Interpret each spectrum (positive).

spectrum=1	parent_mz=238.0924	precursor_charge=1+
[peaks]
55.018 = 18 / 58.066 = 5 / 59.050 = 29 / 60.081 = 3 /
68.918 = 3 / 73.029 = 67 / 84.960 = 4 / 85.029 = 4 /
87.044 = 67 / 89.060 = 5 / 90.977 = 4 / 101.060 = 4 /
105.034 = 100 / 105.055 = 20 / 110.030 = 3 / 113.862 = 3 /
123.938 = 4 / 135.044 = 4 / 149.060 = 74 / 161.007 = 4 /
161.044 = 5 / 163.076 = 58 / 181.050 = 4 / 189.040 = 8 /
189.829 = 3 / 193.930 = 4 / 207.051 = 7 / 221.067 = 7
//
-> Best ion formula, uncertain: C8H16NO7+. This spectrum alone may not be enough to confirm it. Estimated probability 0.81. It comes off at 1.2 min.

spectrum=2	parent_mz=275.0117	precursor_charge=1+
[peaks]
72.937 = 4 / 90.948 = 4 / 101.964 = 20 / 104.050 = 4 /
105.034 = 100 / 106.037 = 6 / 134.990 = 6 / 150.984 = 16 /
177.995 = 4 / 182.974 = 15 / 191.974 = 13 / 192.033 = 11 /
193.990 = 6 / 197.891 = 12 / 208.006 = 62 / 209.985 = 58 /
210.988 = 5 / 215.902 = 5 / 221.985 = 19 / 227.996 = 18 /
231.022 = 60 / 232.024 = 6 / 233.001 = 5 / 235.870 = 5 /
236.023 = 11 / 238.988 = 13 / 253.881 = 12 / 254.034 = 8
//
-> Losses from the precursor: CO2 to 231.022. No formula scored well. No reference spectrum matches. It comes off at 1.3 min.

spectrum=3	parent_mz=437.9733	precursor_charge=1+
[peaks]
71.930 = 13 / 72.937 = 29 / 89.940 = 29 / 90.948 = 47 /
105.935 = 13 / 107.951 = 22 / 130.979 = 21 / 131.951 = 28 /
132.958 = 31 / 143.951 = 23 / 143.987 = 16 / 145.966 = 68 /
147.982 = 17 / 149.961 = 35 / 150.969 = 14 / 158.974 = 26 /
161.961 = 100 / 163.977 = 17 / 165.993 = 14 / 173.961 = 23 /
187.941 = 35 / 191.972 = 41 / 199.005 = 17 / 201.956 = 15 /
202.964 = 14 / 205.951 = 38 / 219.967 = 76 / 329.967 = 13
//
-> Likely inorganic or metal-containing ion. Estimated probability 0.80. It comes off at 0.4 min.

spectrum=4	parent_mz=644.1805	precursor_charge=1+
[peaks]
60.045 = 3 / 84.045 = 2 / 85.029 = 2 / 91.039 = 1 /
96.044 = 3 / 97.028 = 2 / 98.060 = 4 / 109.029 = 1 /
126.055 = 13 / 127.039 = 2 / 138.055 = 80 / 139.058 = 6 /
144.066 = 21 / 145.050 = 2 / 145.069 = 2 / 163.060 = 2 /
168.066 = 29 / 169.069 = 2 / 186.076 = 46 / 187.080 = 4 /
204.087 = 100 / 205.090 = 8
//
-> Fragments with one fitting formula: 168.066 C8H10NO3+, 144.066 C6H10NO3+, 138.055 C7H8NO2+. No formula scored well. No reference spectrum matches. It comes off at 0.3 min.

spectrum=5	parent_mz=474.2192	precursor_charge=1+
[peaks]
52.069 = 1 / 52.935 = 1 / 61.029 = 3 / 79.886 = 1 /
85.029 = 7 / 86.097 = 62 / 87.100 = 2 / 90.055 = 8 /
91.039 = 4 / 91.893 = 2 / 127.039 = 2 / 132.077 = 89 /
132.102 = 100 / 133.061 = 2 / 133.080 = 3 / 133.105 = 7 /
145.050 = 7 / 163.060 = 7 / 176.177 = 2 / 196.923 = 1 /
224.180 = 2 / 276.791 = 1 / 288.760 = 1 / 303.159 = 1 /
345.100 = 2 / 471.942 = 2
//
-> Fragments with one fitting formula: 132.102 C6H14NO2+, 90.055 C3H8NO2+, 86.097 C5H12N+. No formula scored well. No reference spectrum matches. It comes off at 0.4 min.

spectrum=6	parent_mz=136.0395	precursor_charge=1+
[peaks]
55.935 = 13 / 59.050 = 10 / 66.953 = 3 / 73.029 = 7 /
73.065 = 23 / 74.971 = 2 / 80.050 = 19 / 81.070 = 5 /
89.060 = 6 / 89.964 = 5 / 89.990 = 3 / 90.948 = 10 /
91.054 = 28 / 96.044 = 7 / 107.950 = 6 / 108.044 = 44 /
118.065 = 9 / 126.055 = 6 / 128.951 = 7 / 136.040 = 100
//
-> Losses from the precursor: CO to 108.044. Main product ions: 108.044 C6H6NO+, 80.050 C5H6N+. [M+H-H2O]+ of C7H7NO3; best candidate, uncertain: 5-Aminosalicylic acid, Nc1ccc(O)c(C(=O)O)c1. It comes off at 0.7 min.

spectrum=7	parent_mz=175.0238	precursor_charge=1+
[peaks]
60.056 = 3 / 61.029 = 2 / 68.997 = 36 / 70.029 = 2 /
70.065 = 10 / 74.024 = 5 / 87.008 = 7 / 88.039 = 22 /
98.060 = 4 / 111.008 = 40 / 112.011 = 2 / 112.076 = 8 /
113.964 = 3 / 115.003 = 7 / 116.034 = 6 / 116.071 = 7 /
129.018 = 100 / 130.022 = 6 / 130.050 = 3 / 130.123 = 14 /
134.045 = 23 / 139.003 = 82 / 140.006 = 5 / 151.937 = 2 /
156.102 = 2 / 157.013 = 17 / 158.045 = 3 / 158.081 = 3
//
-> Losses from the precursor: H2O to 157.013, 2 H2O to 139.003, CH2O2 to 129.018, CH2O2 + H2O to 111.008. Fragments with one fitting formula: 157.013 C6H5O5+, 129.018 C5H5O4+, 111.008 C5H3O3+. No formula scored well. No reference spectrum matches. It comes off at 0.4 min.

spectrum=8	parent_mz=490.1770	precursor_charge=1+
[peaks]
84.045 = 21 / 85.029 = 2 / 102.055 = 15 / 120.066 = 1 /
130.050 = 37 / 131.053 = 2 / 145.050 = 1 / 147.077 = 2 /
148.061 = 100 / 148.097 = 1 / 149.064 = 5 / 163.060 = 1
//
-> Likely magnesium adduct ion: MgC17H30N4O11+. Estimated probability 0.56. It comes off at 0.3 min.

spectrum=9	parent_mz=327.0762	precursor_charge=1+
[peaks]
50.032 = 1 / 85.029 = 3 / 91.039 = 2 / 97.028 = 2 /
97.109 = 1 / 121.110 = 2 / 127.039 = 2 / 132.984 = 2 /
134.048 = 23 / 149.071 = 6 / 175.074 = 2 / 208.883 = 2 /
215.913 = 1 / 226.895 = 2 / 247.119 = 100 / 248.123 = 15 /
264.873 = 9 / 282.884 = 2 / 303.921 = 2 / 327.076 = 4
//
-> Losses from the precursor: SO3 to 247.119. Main product ions: 247.119 C12H15N4O2+, 149.071 C8H9N2O+. Best ion formula, uncertain: C12H15N4O5S+. Estimated probability 0.68. It comes off at 1.2 min.

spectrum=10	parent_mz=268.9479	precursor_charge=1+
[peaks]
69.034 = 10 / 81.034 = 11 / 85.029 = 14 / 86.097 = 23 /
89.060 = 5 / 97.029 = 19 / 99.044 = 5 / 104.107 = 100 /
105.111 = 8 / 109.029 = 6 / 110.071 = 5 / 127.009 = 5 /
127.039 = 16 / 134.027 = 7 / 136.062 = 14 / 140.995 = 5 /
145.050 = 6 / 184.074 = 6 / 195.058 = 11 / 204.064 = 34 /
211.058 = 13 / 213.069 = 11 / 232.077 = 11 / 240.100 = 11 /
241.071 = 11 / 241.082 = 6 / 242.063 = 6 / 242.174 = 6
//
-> No formula scored well. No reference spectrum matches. It comes off at 0.2 min.

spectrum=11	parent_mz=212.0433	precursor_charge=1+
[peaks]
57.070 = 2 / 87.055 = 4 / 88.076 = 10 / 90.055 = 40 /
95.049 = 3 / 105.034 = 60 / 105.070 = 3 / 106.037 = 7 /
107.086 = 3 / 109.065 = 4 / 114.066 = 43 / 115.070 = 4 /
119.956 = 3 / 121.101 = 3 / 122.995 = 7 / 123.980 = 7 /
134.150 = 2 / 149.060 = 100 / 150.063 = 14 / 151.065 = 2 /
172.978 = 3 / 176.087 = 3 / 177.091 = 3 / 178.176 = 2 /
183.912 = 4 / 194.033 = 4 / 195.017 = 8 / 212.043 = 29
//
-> Losses from the precursor: H3PO4 to 114.066. Composition C4H11N3O5P+; not identified further. Estimated probability 0.99. It comes off at 1.2 min.

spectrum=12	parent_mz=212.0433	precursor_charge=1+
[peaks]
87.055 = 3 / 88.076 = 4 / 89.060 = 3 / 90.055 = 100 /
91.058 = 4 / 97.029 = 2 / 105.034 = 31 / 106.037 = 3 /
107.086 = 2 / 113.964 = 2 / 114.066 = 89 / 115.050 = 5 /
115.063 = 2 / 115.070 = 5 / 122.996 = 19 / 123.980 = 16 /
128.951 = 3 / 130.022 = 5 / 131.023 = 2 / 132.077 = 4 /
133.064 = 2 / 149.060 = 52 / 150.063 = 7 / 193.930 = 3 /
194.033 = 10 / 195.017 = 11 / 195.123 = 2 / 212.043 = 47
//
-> Losses from the precursor: NH3 to 195.017, H3PO4 to 114.066. Likely Phosphocreatine, CN(CC(=O)O)C(=N)NP(=O)(O)O (C4H10N3O5P, [M+H]+). Estimated probability 0.71. It comes off at 0.5 min.
Ranked candidates for C4H10N3O5P [M+H]+: 0.71 Phosphocreatine, CN(CC(=O)O)C(=N)NP(=O)(O)O; 0.29 not listed

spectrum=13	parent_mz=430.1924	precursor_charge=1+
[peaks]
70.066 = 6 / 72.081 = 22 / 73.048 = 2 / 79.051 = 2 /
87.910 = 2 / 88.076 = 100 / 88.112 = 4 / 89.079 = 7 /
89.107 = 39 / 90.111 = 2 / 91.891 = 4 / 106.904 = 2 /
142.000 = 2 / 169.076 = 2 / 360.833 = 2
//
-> Fragments with one fitting formula: 89.107 C4H13N2+, 88.076 C4H10NO+, 72.081 C4H10N+. Tentative formulas, best first: C29H24N3O+ 0.25. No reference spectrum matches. It comes off at 0.4 min.

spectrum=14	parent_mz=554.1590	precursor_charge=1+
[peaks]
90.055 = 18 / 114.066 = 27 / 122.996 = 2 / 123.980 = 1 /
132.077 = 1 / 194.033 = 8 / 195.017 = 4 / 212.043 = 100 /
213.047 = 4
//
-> Fragments with one fitting formula: 114.066 C4H8N3O+, 90.055 C3H8NO2+. No formula scored well. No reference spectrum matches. It comes off at 0.3 min.

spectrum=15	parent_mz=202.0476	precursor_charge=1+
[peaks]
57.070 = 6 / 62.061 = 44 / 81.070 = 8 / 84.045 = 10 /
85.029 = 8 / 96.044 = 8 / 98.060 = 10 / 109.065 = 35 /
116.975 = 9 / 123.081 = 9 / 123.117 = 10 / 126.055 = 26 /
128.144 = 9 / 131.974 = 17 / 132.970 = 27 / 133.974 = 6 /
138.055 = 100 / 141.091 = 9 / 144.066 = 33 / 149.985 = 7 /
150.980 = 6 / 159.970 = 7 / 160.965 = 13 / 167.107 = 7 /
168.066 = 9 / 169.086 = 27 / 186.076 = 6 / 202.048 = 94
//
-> Fragments with one fitting formula: 138.055 C7H8NO2+, 109.065 C7H9O+, 62.061 C2H8NO+. No formula scored well. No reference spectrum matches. It comes off at 1.3 min.

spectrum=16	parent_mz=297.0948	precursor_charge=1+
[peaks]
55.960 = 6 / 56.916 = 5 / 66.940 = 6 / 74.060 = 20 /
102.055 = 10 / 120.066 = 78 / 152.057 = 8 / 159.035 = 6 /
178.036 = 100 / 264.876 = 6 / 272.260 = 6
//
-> Fragments with one fitting formula: 120.066 C4H10NO3+, 102.055 C4H8NO2+, 74.060 C3H8NO+. No formula scored well. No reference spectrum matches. It comes off at 1.0 min.

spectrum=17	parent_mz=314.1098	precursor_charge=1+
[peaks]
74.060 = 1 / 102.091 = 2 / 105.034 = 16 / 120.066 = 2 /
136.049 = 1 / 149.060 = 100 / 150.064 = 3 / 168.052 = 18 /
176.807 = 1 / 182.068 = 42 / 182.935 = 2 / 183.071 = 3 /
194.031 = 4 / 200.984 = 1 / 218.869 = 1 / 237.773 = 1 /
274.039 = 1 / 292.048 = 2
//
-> Losses from the precursor: C5H8O4 to 182.068, C6H10O4 to 168.052. No formula scored well. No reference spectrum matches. It comes off at 0.5 min.

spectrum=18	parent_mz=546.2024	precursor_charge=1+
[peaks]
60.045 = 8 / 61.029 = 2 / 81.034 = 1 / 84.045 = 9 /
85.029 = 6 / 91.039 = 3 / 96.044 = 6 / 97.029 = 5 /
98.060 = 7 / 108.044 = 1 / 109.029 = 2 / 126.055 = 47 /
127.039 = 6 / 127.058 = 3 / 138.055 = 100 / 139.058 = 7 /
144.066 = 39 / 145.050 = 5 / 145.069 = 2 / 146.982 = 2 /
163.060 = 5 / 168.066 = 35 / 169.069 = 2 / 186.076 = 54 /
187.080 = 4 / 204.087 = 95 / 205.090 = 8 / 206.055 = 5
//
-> Fragments: 204.087 C8H14NO5+, 186.076 C8H12NO4+, 138.055 C7H8NO2+. Tentatively beta-Galp-(1->4)-Glcp-(1->3)-GalpNAc, CC(=O)NC1C(O)OC(CO)C(O)C1OC1OC(CO)C(OC2OC(CO)C(O)C(O)C2O)C(O)C1O or a related isomer (C20H35NO16, [M+H]+). Estimated probability 0.51. It comes off at 0.3 min.

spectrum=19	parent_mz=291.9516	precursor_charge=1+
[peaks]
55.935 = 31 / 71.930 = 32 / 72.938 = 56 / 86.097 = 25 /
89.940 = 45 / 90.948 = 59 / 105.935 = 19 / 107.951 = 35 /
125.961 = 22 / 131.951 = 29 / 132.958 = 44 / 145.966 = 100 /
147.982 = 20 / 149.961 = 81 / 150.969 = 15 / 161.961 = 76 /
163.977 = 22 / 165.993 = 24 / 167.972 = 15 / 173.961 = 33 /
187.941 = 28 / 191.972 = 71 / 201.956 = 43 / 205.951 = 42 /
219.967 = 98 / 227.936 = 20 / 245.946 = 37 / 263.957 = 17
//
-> Likely inorganic or metal-containing ion. Estimated probability 0.80. It comes off at 0.4 min.

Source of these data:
Species: Mus musculus
MS platform: Q Exactive
Sample metadata: method: C18 positive mode DDA Q Exactive
Dataset: Maternal Infant Mouse Antibiotics
